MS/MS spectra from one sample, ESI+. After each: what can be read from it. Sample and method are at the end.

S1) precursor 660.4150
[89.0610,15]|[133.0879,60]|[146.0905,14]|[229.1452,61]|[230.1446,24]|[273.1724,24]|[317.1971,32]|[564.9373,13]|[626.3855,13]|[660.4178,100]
Tentative composition C30H62NO14+. A better scan would help confirm this. Observed at 4.2 min.

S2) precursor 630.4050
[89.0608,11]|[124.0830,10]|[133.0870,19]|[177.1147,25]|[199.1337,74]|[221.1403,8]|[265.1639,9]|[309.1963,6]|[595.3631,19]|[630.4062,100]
Tentative composition C29H60NO13+. A better scan would help confirm this. (p = 0.86). Observed at 4.2 min.
Peak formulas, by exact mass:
- 199.1337 C11H19O3+
- 221.1403 C13H19NO2+•
- 265.1639 C12H25O6+
- 630.4062 C29H60NO13+ (precursor)

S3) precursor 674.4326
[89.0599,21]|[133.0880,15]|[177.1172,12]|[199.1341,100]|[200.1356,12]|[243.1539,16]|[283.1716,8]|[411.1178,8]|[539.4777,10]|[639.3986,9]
Tentative composition C31H64NO14+. A better scan would help confirm this. (p = 0.80). Observed at 4.2 min.
Peak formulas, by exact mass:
- 89.0599 C4H9O2+
- 199.1341 C14H17N+•

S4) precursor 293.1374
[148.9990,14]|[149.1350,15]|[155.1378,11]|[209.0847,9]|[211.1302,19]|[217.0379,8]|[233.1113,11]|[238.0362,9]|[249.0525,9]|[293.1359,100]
Tentative composition C14H22NaO5+. A better scan would help confirm this. Observed at 4.2 min.

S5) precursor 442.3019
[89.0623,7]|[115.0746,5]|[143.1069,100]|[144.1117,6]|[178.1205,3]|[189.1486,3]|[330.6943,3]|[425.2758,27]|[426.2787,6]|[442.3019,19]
[M+NH4]+ of C20H40O9, probably CCCCCC(=O)OCCOCCOCCOCCOCCOCCOCCO. Class: Fatty Acyls. (p = 0.72). Observed at 4.2 min.
Candidates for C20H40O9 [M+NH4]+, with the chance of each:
- CCCCCC(=O)OCCOCCOCCOCCOCCOCCOCCO 72%
- none of these 28%
Peak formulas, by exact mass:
- 115.0746 C6H11O2+
- 143.1069 C8H15O2+
- 425.2758 C20H41O9+ loss of NH3
- 442.3019 C20H44NO9+ (precursor)

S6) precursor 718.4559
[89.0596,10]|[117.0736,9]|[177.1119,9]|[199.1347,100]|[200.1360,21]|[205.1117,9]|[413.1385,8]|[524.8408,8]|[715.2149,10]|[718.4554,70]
Tentative composition C33H68NO15+. A better scan would help confirm this. (p = 0.81). Observed at 4.2 min.
Peak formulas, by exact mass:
- 89.0596 C4H9O2+
- 199.1347 C14H17N+•
- 718.4554 C33H68NO15+ (precursor)

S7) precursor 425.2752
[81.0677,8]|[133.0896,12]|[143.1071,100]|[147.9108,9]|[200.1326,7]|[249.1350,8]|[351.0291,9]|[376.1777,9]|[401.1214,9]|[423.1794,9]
Tentative composition C20H41O9+. (p = 0.54). Observed at 4.2 min.
Candidates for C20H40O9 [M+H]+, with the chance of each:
- CCCCCC(=O)OCCOCCOCCOCCOCCOCCOCCO 11%
- CCOC(=O)CCCCCOCCOCCOCCOCCOCCOCCO 6%
- CCCCOCC1(OCCO)COCCOCCOCCOCCOCCOC1 4%
- none of these 79%
Peak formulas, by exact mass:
- 143.1071 C8H15O2+

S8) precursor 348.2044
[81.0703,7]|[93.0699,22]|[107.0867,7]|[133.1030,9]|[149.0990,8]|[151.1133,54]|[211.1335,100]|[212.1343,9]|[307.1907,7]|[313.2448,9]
Low-mass fragments fit 93.0699 C7H9+, 81.0703 C6H9+. No formula scored well. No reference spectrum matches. Observed at 4.2 min.

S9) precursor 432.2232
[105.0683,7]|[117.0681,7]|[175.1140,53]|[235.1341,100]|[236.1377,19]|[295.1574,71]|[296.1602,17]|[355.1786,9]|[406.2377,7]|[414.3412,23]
Tentative composition C20H34NO9+. A better scan would help confirm this. (p = 0.82). Observed at 4.2 min.
Peak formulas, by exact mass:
- 235.1341 C17H17N+•
- 295.1574 C19H21NO2+•

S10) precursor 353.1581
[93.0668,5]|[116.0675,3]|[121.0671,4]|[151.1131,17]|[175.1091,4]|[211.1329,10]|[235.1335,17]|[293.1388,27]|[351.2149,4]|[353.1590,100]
No formula scored well. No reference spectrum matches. Observed at 4.3 min.

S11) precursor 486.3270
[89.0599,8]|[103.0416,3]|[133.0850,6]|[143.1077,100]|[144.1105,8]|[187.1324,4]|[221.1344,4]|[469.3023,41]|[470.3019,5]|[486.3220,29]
The ion is C22H48NO10+. This ion alone may not settle the call. Observed at 4.3 min.

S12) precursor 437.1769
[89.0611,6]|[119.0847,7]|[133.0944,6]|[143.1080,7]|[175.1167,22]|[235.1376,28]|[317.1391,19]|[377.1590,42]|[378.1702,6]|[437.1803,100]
Tentative composition C20H30NaO9+. Observed at 4.3 min.

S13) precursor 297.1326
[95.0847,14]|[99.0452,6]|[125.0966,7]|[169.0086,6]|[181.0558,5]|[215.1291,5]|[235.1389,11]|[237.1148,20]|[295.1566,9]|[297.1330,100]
Low-mass fragments fit 125.0966 C8H13O+, 95.0847 C7H11+. No formula scored well. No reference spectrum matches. Observed at 4.3 min.

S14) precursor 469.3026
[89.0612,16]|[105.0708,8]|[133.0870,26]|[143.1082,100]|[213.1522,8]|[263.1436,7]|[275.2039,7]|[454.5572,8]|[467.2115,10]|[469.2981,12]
Tentative composition C22H45O10+. A better scan would help confirm this. Some main peaks are unassigned, so the spectrum may be mixed. Observed at 4.3 min.

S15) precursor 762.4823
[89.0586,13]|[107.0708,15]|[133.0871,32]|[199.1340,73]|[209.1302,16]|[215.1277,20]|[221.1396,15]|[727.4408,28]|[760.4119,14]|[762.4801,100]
Losses from the precursor: H2O + NH3 to 727.4408. Low-mass fragments fit 107.0708 C4H11O3+, 89.0586 C4H9O2+. No formula scored well. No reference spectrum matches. Observed at 4.3 min.

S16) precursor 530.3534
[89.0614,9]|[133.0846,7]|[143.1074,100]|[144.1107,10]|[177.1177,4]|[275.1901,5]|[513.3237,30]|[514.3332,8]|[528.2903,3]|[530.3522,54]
The ion is C24H52NO11+. A better scan would help confirm this. Observed at 4.3 min.

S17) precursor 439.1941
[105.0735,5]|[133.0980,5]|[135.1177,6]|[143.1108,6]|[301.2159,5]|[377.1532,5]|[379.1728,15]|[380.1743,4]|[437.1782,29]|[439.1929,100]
Tentative composition C20H32NaO9+. Observed at 4.3 min.

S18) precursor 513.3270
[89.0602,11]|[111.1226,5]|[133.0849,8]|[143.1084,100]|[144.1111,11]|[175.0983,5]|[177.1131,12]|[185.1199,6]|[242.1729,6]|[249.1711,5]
Tentative composition C24H49O11+. Some main peaks are unassigned, so the spectrum may be mixed. Observed at 4.3 min.

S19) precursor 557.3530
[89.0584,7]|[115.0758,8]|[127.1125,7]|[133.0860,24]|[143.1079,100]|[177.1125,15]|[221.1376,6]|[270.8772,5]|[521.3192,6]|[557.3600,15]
Tentative composition C26H53O12+. A better scan would help confirm this. Observed at 4.3 min.

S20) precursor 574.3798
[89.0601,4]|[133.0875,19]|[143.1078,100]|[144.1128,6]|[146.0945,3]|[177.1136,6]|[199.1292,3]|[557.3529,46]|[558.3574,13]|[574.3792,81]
The ion is C26H56NO12+. A better scan would help confirm this. Observed at 4.3 min.

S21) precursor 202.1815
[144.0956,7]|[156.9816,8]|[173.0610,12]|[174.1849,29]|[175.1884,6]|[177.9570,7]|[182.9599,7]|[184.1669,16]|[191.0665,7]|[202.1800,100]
The ion is C11H24NO2+. A better scan would help confirm this. Observed at 4.4 min.

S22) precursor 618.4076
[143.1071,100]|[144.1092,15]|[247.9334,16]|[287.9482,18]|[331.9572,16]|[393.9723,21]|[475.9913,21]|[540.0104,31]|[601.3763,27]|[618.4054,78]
Ion C28H60NO13+, likely [M+NH4]+ of C28H56O13; structure open. Observed at 4.4 min.

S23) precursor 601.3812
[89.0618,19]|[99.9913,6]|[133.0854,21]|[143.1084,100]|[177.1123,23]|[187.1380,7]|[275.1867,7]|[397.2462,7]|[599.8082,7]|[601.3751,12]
Tentative composition C28H57O13+. Some main peaks are unassigned, so the spectrum may be mixed. Observed at 4.4 min.

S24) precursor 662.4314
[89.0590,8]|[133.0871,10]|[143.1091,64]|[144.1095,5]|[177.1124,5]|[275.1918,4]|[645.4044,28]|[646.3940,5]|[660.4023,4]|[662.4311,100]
The ion is C30H64NO14+. Observed at 4.4 min.

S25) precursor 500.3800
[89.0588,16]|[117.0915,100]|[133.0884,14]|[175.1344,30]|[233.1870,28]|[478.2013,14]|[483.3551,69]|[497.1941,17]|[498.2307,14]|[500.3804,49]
Tentative composition C24H54NO9+. Observed at 4.4 min.

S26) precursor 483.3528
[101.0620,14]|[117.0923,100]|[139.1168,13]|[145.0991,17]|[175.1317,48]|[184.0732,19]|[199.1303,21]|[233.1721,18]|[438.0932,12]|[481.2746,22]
The ion is C24H51O9+. A better scan would help confirm this. Observed at 4.4 min.

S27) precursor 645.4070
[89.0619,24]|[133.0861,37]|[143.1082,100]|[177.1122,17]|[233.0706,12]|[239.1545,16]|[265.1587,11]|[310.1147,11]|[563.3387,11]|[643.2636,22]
The ion is C30H61O14+. A better scan would help confirm this. Some main peaks are unassigned, so the spectrum may be mixed. Observed at 4.4 min.

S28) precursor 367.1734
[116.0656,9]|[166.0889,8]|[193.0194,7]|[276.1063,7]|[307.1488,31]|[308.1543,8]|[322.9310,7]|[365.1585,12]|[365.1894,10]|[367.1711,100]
Tentative composition C17H28NaO7+. A better scan would help confirm this. Observed at 4.4 min.

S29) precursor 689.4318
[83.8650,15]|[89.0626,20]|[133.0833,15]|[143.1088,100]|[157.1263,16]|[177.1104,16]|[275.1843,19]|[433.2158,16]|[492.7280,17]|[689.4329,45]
Tentative composition C32H65O15+. This ion alone may not settle the call. Some main peaks are unassigned, so the spectrum may be mixed. Observed at 4.4 min.

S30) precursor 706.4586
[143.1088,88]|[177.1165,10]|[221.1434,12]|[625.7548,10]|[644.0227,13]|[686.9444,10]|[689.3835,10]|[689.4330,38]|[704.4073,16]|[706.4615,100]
Tentative composition C32H68NO15+. A better scan would help confirm this. Observed at 4.4 min.

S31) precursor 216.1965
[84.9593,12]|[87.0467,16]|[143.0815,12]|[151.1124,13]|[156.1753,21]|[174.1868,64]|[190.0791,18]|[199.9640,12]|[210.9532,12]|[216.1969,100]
The ion is C12H26NO2+. A better scan would help confirm this. Observed at 4.5 min.

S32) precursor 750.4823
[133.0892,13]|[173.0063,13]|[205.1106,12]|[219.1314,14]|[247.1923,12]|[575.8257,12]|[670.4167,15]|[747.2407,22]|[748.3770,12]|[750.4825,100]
Tentative composition C34H72NO16+. A better scan would help confirm this. Observed at 4.5 min.

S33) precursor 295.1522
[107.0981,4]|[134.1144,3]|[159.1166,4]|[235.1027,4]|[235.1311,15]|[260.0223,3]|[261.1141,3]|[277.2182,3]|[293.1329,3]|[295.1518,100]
Losses from the precursor: C2H4O2 to 235.1311. Low-mass fragments fit 159.1166 C12H15+. No formula scored well. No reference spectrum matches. Observed at 4.5 min.

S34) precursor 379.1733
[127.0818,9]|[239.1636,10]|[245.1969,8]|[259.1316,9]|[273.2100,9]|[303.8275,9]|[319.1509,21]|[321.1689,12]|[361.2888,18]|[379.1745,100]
Tentative composition C20H27O7+. A better scan would help confirm this. Observed at 4.5 min.

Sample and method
Organism: Homo sapiens
Acquired on: maXis
Preparation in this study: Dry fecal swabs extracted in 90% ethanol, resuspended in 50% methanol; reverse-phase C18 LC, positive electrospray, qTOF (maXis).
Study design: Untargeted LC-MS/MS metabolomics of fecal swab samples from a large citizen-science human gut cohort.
Material: feces
Clinical group: unhealthy (not otherwise specified)
Extract: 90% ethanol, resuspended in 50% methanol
Dataset: AmericanGut3K dataset
